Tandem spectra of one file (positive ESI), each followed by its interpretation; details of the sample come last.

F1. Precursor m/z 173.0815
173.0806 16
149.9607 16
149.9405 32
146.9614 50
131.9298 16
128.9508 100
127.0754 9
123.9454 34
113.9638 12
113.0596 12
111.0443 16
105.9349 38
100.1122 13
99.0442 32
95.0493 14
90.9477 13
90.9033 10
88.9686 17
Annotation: Ion formula probably C8H13O4+. May be an in-source fragment. Much of the strong signal is not assigned to this ion. Retention time: 0.9 min.

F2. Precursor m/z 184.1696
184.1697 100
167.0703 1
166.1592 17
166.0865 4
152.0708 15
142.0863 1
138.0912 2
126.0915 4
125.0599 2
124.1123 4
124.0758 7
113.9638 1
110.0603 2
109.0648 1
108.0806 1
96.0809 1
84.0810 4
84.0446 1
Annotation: Ion C11H22NO+, likely [M+H]+ of C11H21NO; structure open. Retention time: 2.4 min.

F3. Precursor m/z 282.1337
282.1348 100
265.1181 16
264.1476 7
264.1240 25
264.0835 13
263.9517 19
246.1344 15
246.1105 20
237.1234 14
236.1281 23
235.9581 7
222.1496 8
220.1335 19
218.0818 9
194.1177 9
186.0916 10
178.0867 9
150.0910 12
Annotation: Ion C14H20NO5+, likely [M+H]+ of C14H19NO5; structure open. Confidence 0.90. Retention time: 2.1 min.
Assigned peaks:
150.0910: C9H12NO+ loss of C5H8O4
178.0867: C10H12NO2+ loss of C4H8O3
186.0916: C12H12NO+ loss of C2H8O4
194.1177: C11H16NO2+ loss of C3H4O3
218.0818: C12H12NO3+ loss of C2H8O2
220.1335: C13H18NO2+ loss of CH2O3
236.1281: C13H18NO3+ loss of CH2O2
264.1240: C14H18NO4+ loss of H2O
282.1348: C14H20NO5+ (precursor)

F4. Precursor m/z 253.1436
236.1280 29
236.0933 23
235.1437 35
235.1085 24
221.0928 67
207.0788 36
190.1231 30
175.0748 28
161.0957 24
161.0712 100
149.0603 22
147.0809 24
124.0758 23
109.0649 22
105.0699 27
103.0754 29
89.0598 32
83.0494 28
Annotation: Ion formula probably C14H21O4+. Confidence 0.53. Retention time: 3.4 min.
Assigned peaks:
83.0494: C5H7O+ loss of C9H14O3
103.0754: C5H11O2+ loss of C9H10O2
105.0699: C8H9+ loss of C6H12O4
109.0649: C7H9O+ loss of C7H12O3
147.0809: C10H11O+ loss of C4H10O3
149.0603: C9H9O2+ loss of C5H12O2
161.0957: C11H13O+ loss of C3H8O3
175.0748: C11H11O2+ loss of C3H10O2

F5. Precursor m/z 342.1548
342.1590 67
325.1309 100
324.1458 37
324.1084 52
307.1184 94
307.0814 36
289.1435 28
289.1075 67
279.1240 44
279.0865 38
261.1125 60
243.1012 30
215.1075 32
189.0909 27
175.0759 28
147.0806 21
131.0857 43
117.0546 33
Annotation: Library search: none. No confident formula. Mass differences fit H2O + NH3 to 307.1184. Fragments with one fitting formula: 131.0857 C10H11+, 117.0546 C5H9O3+. Retention time: 3.8 min.

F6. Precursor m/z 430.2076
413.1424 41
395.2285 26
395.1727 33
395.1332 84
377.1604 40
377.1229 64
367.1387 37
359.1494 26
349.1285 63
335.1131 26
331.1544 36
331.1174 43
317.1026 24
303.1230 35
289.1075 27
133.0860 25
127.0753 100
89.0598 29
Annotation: Ion C20H32NO9+, likely [M+NH4]+ of C20H28O9; structure open. Confidence 0.87. Retention time: 4.6 min.
Assigned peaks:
89.0598: C4H9O2+
127.0753: C7H11O2+
133.0860: C6H13O3+
303.1230: C17H19O5+ loss of C3H13NO4
317.1026: C17H17O6+ loss of C3H15NO3
331.1174: C18H19O6+ loss of C2H13NO3
331.1544: C19H23O5+ loss of CH9NO4
335.1131: C17H19O7+ loss of C3H13NO2
349.1285: C18H21O7+ loss of C2H11NO2
359.1494: C20H23O6+ loss of H9NO3
367.1387: C18H23O8+ loss of C2H9NO
377.1604: C20H25O7+ loss of 2 H2O + NH3

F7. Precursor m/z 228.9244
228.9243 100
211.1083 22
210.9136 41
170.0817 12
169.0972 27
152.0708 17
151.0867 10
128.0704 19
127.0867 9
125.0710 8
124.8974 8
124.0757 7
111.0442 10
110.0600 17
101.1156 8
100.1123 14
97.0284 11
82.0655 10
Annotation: Likely inorganic or metal-containing ion. This scan alone may not settle the call. Confidence 0.78. Retention time: 0.7 min.

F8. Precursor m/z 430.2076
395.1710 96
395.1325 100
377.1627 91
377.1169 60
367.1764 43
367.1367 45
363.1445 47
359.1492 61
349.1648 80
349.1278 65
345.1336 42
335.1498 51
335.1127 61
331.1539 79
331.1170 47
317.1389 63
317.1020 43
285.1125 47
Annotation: Ion C20H32NO9+, likely [M+NH4]+ of C20H28O9; structure open. Confidence 0.95. Retention time: 5.4 min.
Assigned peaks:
285.1125: C17H17O4+ loss of C3H15NO5
317.1020: C17H17O6+ loss of C3H15NO3
317.1389: C18H21O5+ loss of C2H11NO4
331.1170: C18H19O6+ loss of C2H13NO3
331.1539: C19H23O5+ loss of CH9NO4
335.1127: C17H19O7+ loss of C3H13NO2
335.1498: C18H23O6+ loss of C2H9NO3
345.1336: C19H21O6+ loss of CH11NO3
349.1278: C18H21O7+ loss of C2H11NO2
349.1648: C19H25O6+ loss of CH7NO3
359.1492: C20H23O6+ loss of H9NO3
363.1445: C19H23O7+ loss of CH9NO2
367.1764: C19H27O7+ loss of CH5NO2
395.1710: C20H27O8+ loss of H2O + NH3

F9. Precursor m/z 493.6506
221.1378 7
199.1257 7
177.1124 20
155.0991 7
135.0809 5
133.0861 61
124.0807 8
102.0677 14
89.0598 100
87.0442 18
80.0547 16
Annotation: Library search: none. No confident formula. Fragments with one fitting formula: 133.0861 C6H13O3+, 89.0598 C4H9O2+, 87.0442 C4H7O2+. Retention time: 6.2 min.

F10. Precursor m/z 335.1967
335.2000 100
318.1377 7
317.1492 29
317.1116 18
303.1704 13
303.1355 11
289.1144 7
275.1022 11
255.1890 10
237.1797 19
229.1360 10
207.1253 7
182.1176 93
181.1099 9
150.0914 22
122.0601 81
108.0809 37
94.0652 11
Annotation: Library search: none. Formula candidates: C18H27N2O4+ (58% of fragment height). Mass differences fit CH4O to 303.1704. Fragments with one fitting formula: 150.0914 C9H12NO+, 122.0601 C7H8NO+, 108.0809 C7H10N+, 94.0652 C6H8N+. Retention time: 3.2 min.

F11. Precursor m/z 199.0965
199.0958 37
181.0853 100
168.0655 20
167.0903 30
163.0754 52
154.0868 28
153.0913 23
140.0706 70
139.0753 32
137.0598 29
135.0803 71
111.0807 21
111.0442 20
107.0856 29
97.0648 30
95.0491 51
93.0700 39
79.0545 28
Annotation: Ion C10H15O4+, likely [M+H]+ of C10H14O4; structure open. Confidence 0.85. Retention time: 2.1 min.
Assigned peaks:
79.0545: C6H7+ loss of C4H8O4
93.0700: C7H9+ loss of C3H6O4
95.0491: C6H7O+ loss of C4H8O3
97.0648: C6H9O+ loss of C4H6O3
107.0856: C8H11+ loss of C2H4O4
111.0442: C6H7O2+ loss of C4H8O2
111.0807: C7H11O+ loss of C3H4O3
135.0803: C9H11O+ loss of CH2O2 + H2O
137.0598: C8H9O2+ loss of C2H6O2
139.0753: C8H11O2+ loss of C2H4O2
153.0913: C9H13O2+ loss of CH2O2
163.0754: C10H11O2+ loss of 2 H2O
181.0853: C10H13O3+ loss of H2O
199.0958: C10H15O4+ (precursor)

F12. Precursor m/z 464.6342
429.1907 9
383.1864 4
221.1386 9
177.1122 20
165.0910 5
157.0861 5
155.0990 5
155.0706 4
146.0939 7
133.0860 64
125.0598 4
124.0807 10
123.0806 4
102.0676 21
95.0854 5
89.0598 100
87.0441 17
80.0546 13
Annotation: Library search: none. No confident formula. Fragments with one fitting formula: 133.0860 C6H13O3+, 89.0598 C4H9O2+, 87.0441 C4H7O2+. Retention time: 6.1 min.

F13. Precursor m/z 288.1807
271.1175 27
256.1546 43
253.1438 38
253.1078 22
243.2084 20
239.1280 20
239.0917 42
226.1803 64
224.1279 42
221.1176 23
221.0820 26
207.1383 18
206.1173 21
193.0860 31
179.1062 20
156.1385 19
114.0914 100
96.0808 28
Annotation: Ion C14H26NO5+, likely [M+H]+ of C14H25NO5; structure open. Confidence 0.83. Retention time: 6.2 min.
Assigned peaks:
96.0808: C6H10N+ loss of C8H16O5
114.0914: C6H12NO+ loss of C8H14O4
156.1385: C9H18NO+ loss of C5H8O4
179.1062: C11H15O2+ loss of C3H11NO3
193.0860: C11H13O3+ loss of C3H13NO2
206.1173: C12H16NO2+ loss of C2H10O3
207.1383: C13H19O2+ loss of CH7NO3
221.1176: C13H17O3+ loss of CH9NO2
224.1279: C12H18NO3+ loss of C2H8O2
226.1803: C13H24NO2+ loss of CH2O3
239.1280: C13H19O4+ loss of CH7NO
253.1438: C14H21O4+ loss of H2O + NH3
256.1546: C13H22NO4+ loss of CH4O

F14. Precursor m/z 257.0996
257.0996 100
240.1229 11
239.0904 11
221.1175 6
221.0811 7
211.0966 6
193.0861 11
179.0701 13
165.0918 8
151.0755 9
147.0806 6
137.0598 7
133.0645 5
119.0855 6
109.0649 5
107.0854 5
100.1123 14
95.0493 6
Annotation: Ion C10H18NaO6+, likely [M+Na]+ of C10H18O6; structure open. Another ion of the same compound would help confirm this. Confidence 0.93. Retention time: 3.6 min.
Assigned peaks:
95.0493: C6H7O+ loss of C4H11NaO5
107.0854: C8H11+ loss of C2H7NaO6
109.0649: C7H9O+ loss of C3H9NaO5
119.0855: C9H11+ loss of CH7NaO6
133.0645: C9H9O+ loss of CH9NaO5
137.0598: C8H9O2+ loss of C2H9NaO4
151.0755: C9H11O2+ loss of CH7NaO4
165.0918: C10H13O2+ loss of H5NaO4
179.0701: C10H11O3+ loss of H7NaO3
257.0996: C10H18NaO6+ (precursor)

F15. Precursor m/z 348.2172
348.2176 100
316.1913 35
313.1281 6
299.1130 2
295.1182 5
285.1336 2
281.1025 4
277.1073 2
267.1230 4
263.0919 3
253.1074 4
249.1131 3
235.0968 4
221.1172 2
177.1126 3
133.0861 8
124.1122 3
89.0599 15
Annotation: Ion C20H30NO4+, likely [M+H]+ of C20H29NO4; structure open. Confidence 0.73. Retention time: 4.9 min.
Assigned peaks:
124.1122: C8H14N+
221.1172: C13H17O3+ loss of C7H13NO
235.0968: C13H15O4+ loss of C7H15N
249.1131: C14H17O4+ loss of C6H13N
316.1913: C19H26NO3+ loss of CH4O
348.2176: C20H30NO4+ (precursor)

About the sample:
Source given for the study: environmental samples
MS platform: Q Exactive
Sample: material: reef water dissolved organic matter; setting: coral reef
Dataset: Moorea2021 Diel PearlJam Recharge
MassIVE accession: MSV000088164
